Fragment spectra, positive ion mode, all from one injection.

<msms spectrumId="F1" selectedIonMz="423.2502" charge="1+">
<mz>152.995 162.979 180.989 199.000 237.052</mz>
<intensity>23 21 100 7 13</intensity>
<ion>"C3H6O5P+" "C4H4O5P+" "C4H6O6P+" "C4H8O7P+" "C8H14O6P+"</ion>
</msms>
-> Tentatively dibutyl 2-dibutoxyphosphorylbutanedioate, CCCCOC(=O)CC(C(=O)OCCCC)P(=O)(OCCCC)OCCCC (C20H39O7P, [M+H]+). Estimated probability 0.63. Eluted at 438 s.
Candidates for C20H39O7P [M+H]+, with the chance of each: 63% dibutyl 2-dibutoxyphosphorylbutanedioate, CCCCOC(=O)CC(C(=O)OCCCC)P(=O)(OCCCC)OCCCC | 37% other

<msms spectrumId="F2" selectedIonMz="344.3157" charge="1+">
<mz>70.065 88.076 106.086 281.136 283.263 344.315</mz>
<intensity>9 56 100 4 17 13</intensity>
<ion>"C4H8N+" "C4H10NO+" "C4H12NO2+" "" "C18H35O2+" "C20H42NO3+ precursor"</ion>
</msms>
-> Likely N,N-bis(2-hydroxyethyl)hexadecanamide, CCCCCCCCCCCCCCCC(=O)N(CCO)CCO or a close isomer (C20H41NO3, [M+H]+). Estimated probability 0.77. Eluted at 428 s.
Candidates for C20H41NO3 [M+H]+, with the chance of each: 77% N,N-bis(2-hydroxyethyl)hexadecanamide, CCCCCCCCCCCCCCCC(=O)N(CCO)CCO | 23% other

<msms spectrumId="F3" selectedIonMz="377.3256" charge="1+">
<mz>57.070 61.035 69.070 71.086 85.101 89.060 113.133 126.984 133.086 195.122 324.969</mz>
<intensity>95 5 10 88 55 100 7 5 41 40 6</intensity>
<ion>"C4H9+" "" "C5H9+" "C5H11+" "C6H13+" "" "C8H17+" "" "" "C8H19O5+" ""</ion>
</msms>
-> Tentatively 2-[2-[2-(2-tridecoxyethoxy)ethoxy]ethoxy]ethanol, CCCCCCCCCCCCCOCCOCCOCCOCCO or a related isomer (C21H44O5, [M+H]+). Estimated probability 0.57. Eluted at 426 s.
Candidates for C21H44O5 [M+H]+, with the chance of each: 57% 2-[2-[2-(2-tridecoxyethoxy)ethoxy]ethoxy]ethanol, CCCCCCCCCCCCCOCCOCCOCCOCCO | 43% other

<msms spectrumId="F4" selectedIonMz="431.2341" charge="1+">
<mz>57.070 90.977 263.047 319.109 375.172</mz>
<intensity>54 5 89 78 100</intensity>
<ion>"C4H9+" "" "C13H12O4P+" "C17H20O4P+" "C21H28O4P+"</ion>
</msms>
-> Ion C25H36O4P+, likely [M+H]+ of C25H35O4P; structure open. Estimated probability 0.73. Eluted at 434 s.

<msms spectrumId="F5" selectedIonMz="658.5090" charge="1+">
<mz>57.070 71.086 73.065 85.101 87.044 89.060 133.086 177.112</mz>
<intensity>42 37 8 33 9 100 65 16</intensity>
<ion>"C4H9+" "C5H11+" "C4H9O+" "C6H13+" "C4H7O2+" "C4H9O2+" "C6H13O3+" "C8H17O4+"</ion>
</msms>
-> Tentatively C13-Alcohol-10-ethoxylate, CCCCCCCCCCCCCOCCOCCOCCOCCOCCOCCOCCOCCOCCOCCO or a related isomer (C33H68O11, [M+NH4]+). Estimated probability 0.52. Eluted at 420 s.
Candidates for C33H68O11 [M+NH4]+, with the chance of each: 38% C13-Alcohol-10-ethoxylate, CCCCCCCCCCCCCOCCOCCOCCOCCOCCOCCOCCOCCOCCOCCO | 4% CC(C)CCCCCCCCCCOCCOCCOCCOCCOCCOCCOCCOCCOCCOCCO | 58% other

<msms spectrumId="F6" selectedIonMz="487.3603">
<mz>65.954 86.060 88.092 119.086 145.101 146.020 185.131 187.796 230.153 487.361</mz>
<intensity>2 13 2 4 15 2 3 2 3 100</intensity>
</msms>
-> Ion formula C25H52NaO7+; adduct and structure open. This ion alone may not settle the call. Eluted at 423 s.

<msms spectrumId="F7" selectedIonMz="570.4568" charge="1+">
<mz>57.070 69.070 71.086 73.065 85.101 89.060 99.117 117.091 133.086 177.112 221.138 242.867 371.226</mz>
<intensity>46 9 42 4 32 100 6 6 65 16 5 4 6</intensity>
<ion>"C4H9+" "C5H9+" "C5H11+" "C4H9O+" "C6H13+" "C4H9O2+" "C7H15+" "C6H13O2+" "C6H13O3+" "C8H17O4+" "C10H21O5+" "" ""</ion>
</msms>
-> Tentatively CCCCCCCCCCCCCOCCOCCOCCOCCOCCOCCOCCOCCO or a related isomer (C29H60O9, [M+NH4]+). Estimated probability 0.52. Eluted at 419 s.
Candidates for C29H60O9 [M+NH4]+, with the chance of each: 41% CCCCCCCCCCCCCOCCOCCOCCOCCOCCOCCOCCOCCO | 10% CC(C)CCCCCCCCCCOCCOCCOCCOCCOCCOCCOCCOCCO | 49% other

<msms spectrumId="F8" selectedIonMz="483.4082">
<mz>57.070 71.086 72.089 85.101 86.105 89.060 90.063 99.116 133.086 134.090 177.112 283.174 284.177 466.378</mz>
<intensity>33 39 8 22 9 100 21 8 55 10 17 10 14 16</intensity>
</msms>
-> Ion C25H56NO7+, likely [M+NH4]+ of C25H52O7; structure open. The selected precursor is its M+1 isotope peak. Estimated probability 0.92. Eluted at 426 s.

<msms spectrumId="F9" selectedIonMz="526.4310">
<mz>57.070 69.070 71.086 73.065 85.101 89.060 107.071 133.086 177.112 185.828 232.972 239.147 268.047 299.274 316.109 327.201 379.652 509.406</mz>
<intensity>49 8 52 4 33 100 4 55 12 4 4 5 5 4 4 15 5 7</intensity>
<ion>"C4H9+" "C5H9+" "C5H11+" "C4H9O+" "C6H13+" "" "C4H11O3+" "" "" "" "" "" "" "" "" "C14H31O8+" "" "C27H57O8+"</ion>
</msms>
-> Tentatively CCCCCCCCCCCCCOCCOCCOCCOCCOCCOCCOCCO or a related isomer (C27H56O8, [M+NH4]+). Estimated probability 0.69. Eluted at 419 s.
Candidates for C27H56O8 [M+NH4]+, with the chance of each: 69% CCCCCCCCCCCCCOCCOCCOCCOCCOCCOCCOCCO | 4% CC(C)CCCCCCCCCCOCCOCCOCCOCCOCCOCCOCCO | 27% other

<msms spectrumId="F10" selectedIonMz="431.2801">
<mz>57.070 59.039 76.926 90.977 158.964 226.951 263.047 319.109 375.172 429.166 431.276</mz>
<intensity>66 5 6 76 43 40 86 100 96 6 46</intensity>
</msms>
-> Best ion formula, uncertain: C26H39O5+. A better scan would help confirm this. Some main peaks are unassigned, so the spectrum may be mixed. Eluted at 427 s.

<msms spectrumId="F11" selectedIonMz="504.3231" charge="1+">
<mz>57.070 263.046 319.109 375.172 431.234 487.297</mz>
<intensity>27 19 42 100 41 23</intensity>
<ion>"C4H9+" "C13H12O4P+" "C17H20O4P+" "C21H28O4P+" "C25H36O4P+" "C29H44O4P+"</ion>
</msms>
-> Tentatively CC(C)(C)c1cc2c(c(C(C)(C)C)c1)OP(=O)(O)Oc1c(cc(C(C)(C)C)cc1C(C)(C)C)C2 (C29H43O4P, [M+NH4]+). Estimated probability 0.63. Eluted at 434 s.
Candidates for C29H43O4P [M+NH4]+, with the chance of each: 63% CC(C)(C)c1cc2c(c(C(C)(C)C)c1)OP(=O)(O)Oc1c(cc(C(C)(C)C)cc1C(C)(C)C)C2 | 37% other

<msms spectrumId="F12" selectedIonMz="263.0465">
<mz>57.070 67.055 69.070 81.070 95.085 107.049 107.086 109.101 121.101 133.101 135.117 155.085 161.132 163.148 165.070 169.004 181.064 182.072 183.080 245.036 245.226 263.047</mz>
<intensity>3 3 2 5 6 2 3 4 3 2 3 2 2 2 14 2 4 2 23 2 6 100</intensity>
<ion>"" "C5H7+" "" "" "" "C7H7O+" "" "" "" "" "" "C12H11+" "" "" "C13H9+" "C7H6O3P+" "C13H9O+" "" "C13H11O+" "C13H10O3P+" "" "C13H12O4P+ precursor"</ion>
</msms>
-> Ion C13H12O4P+, likely [M+H]+ of C13H11O4P; structure open. A better scan would help confirm this. Estimated probability 0.75. Eluted at 432 s.
Candidates for C13H11O4P [M+H]+, with the chance of each: 12% 9H-fluoren-1-yl dihydrogen phosphate, O=P(O)(O)Oc1cccc2c1Cc1ccccc1-2 | 6% 11-hydroxy-5H-benzo[d][1,3,2]benzodioxaphosphocine 11-oxide, O=P1(O)Oc2ccccc2Cc2ccccc2O1 | 3% O=P1(O)Oc2ccccc2C(c2ccccc2)O1 (in silico) | 79% other

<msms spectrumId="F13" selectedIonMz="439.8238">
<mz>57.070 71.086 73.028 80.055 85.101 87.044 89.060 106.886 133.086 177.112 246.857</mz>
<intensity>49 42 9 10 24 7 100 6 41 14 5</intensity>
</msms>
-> Low-mass fragments fit 133.086 C6H13O3+, 89.060 C4H9O2+, 87.044 C4H7O2+, 85.101 C6H13+, 73.028 C3H5O2+, 71.086 C5H11+, 57.070 C4H9+. Possible markers: 133.086 (polyethylene glycol unit), 89.060 (polyethylene glycol unit). Eluted at 423 s.

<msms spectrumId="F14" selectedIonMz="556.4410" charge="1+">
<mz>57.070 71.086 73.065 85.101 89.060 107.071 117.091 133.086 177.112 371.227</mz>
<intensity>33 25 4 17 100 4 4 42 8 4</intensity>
<ion>"C4H9+" "C5H11+" "C4H9O+" "C6H13+" "C4H9O2+" "C4H11O3+" "C6H13O2+" "C6H13O3+" "C8H17O4+" "C16H35O9+"</ion>
</msms>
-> Likely Octaethylene glycol monododecyl ether, CCCCCCCCCCCCOCCOCCOCCOCCOCCOCCOCCOCCO or a close isomer (C28H58O9, [M+NH4]+). Estimated probability 0.74. Eluted at 426 s.
Candidates for C28H58O9 [M+NH4]+, with the chance of each: 74% Octaethylene glycol monododecyl ether, CCCCCCCCCCCCOCCOCCOCCOCCOCCOCCOCCOCCO | 26% other

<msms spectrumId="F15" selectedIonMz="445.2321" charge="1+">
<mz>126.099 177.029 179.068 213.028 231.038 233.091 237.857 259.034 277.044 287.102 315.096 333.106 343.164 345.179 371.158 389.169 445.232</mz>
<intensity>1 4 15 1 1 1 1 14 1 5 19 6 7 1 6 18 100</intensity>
<ion>"" "C4H11NaO4P+" "C8H12NaO3+" "C7H11NaO4P+" "C7H13NaO5P+" "C8H19NaO4P+" "" "C8H13NaO6P+" "C8H15NaO7P+" "C11H21NaO5P+" "C12H21NaO6P+" "" "C15H29NaO5P+" "" "C16H29NaO6P+" "C16H31NaO7P+" "C20H39NaO7P+ precursor"</ion>
</msms>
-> Tentatively dibutyl 2-dibutoxyphosphorylbutanedioate, CCCCOC(=O)CC(C(=O)OCCCC)P(=O)(OCCCC)OCCCC (C20H39O7P, [M+Na]+). Estimated probability 0.54. Eluted at 437 s.
Candidates for C20H39O7P [M+Na]+, with the chance of each: 54% dibutyl 2-dibutoxyphosphorylbutanedioate, CCCCOC(=O)CC(C(=O)OCCCC)P(=O)(OCCCC)OCCCC | 6% CC(C)COC(=O)CC(C(=O)OCC(C)C)P(=O)(OCC(C)C)OCC(C)C (in silico) | 40% other

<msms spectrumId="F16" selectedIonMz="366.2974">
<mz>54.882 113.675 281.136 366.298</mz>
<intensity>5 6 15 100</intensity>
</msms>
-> Ion formula C20H41NNaO3+; adduct and structure open. This ion alone may not settle the call. Eluted at 430 s.

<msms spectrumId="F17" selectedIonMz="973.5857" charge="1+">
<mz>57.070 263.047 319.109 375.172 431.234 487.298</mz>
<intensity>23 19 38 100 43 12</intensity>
<ion>"C4H9+" "C13H12O4P+" "C17H20O4P+" "C21H28O4P+" "C25H36O4P+" "C29H44O4P+"</ion>
</msms>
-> Best ion formula, uncertain: C58H87O8P2+. Estimated probability 0.83. Eluted at 432 s.
Candidates for C29H43O4P [2M+H]+, with the chance of each: 30% CC(C)(C)c1cc2c(c(C(C)(C)C)c1)OP(=O)(O)Oc1c(cc(C(C)(C)C)cc1C(C)(C)C)C2 | 70% other

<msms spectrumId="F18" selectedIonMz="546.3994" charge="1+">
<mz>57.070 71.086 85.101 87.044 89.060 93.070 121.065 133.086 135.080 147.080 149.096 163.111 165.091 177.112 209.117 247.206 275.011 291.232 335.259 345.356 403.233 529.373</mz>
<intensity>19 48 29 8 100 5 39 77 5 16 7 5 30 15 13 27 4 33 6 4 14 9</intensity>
<ion>"C4H9+" "C5H11+" "C6H13+" "C4H7O2+" "" "C7H9+" "C8H9O+" "" "C9H11O+" "C10H11O+" "C10H13O+" "C11H15O+" "C10H13O2+" "" "C12H17O3+" "C17H27O+" "" "C19H31O2+" "" "" "C20H35O8+" "C29H53O8+"</ion>
</msms>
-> Tentatively CCCCCCCCCc1ccc(OCCOCCOCCOCCOCCOCCOCCO)cc1 or a related isomer (C29H52O8, [M+NH4]+). Likely class: Benzene and substituted derivatives. Estimated probability 0.52. Eluted at 415 s.
Candidates for C29H52O8 [M+NH4]+, with the chance of each: 22% CCCCCCCCCc1ccc(OCCOCCOCCOCCOCCOCCOCCO)cc1 | 18% CCCCCCC(C)(C)c1ccc(OCCOCCOCCOCCOCCOCCOCCO)cc1 | 60% other

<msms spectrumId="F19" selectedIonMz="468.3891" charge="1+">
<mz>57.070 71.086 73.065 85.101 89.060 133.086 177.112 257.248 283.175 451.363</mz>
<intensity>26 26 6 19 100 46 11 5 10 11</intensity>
<ion>"C4H9+" "C5H11+" "C4H9O+" "C6H13+" "" "" "" "C16H33O2+" "C12H27O7+" "C24H51O7+"</ion>
</msms>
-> Tentatively Hexaethylene glycol monododecyl ether, CCCCCCCCCCCCOCCOCCOCCOCCOCCOCCO or a related isomer (C24H50O7, [M+NH4]+). Estimated probability 0.57. Eluted at 427 s.
Candidates for C24H50O7 [M+NH4]+, with the chance of each: 57% Hexaethylene glycol monododecyl ether, CCCCCCCCCCCCOCCOCCOCCOCCOCCOCCO | 43% other

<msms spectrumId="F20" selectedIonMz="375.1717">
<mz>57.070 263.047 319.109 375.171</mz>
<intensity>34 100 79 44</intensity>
<ion>"C4H9+" "C13H12O4P+" "C17H20O4P+" "C21H28O4P+ precursor"</ion>
</msms>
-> Best ion formula, uncertain: C21H28O4P+. Estimated probability 0.62. Eluted at 435 s.
Candidates for C21H27O4P [M+H]+, with the chance of each: 11% CCCCOP(=O)(OCCCC)Oc1cccc2c1Cc1ccccc1-2 (in silico) | 5% CC(C)(C)c1ccc2c(c1)Cc1cc(C(C)(C)C)ccc1OP(=O)(O)O2 | 84% other

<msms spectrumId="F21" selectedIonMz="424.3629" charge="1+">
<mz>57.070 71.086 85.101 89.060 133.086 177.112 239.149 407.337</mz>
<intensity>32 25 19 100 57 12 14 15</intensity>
<ion>"C4H9+" "C5H11+" "C6H13+" "" "" "" "C10H23O6+" "C22H47O6+"</ion>
</msms>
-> Tentatively Laureth-5, CCCCCCCCCCCCOCCOCCOCCOCCOCCO or a related isomer (C22H46O6, [M+NH4]+). Estimated probability 0.69. Eluted at 429 s.
Candidates for C22H46O6 [M+NH4]+, with the chance of each: 69% Laureth-5, CCCCCCCCCCCCOCCOCCOCCOCCOCCO | 7% CCCCCC(C)CCCCCOCCOCCOCCOCCOCCO | 6% CCCCCCCCC(C)CCOCCOCCOCCOCCOCCO | 3% CCCCCCC(C)CCCCOCCOCCOCCOCCOCCO | 15% other

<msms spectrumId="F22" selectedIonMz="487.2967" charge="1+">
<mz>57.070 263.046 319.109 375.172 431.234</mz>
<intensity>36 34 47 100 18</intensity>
<ion>"C4H9+" "C13H12O4P+" "C17H20O4P+" "C21H28O4P+" "C25H36O4P+"</ion>
</msms>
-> Tentatively CC(C)(C)c1cc2c(c(C(C)(C)C)c1)OP(=O)(O)Oc1c(cc(C(C)(C)C)cc1C(C)(C)C)C2 (C29H43O4P, [M+H]+). Estimated probability 0.54. Eluted at 431 s.
Candidates for C29H43O4P [M+H]+, with the chance of each: 54% CC(C)(C)c1cc2c(c(C(C)(C)C)c1)OP(=O)(O)Oc1c(cc(C(C)(C)C)cc1C(C)(C)C)C2 | 4% CC(C)(C)c1ccc2c(C(C)(C)C)c1Cc1c(C(C)(C)C)ccc(c1C(C)(C)C)OP(=O)(O)O2 | 4% COP1(=O)Oc2c(cc(C(C)(C)C)cc2C(C)(C)C)-c2cc(C(C)(C)C)cc(C(C)(C)C)c2O1 | 4% CC(C)(C)c1cc2c(c(C(C)(C)C)c1)Cc1c(cc(C(C)(C)C)cc1C(C)(C)C)OP(=O)(O)O2 | 34% other

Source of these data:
Instrument: Q Exactive
Study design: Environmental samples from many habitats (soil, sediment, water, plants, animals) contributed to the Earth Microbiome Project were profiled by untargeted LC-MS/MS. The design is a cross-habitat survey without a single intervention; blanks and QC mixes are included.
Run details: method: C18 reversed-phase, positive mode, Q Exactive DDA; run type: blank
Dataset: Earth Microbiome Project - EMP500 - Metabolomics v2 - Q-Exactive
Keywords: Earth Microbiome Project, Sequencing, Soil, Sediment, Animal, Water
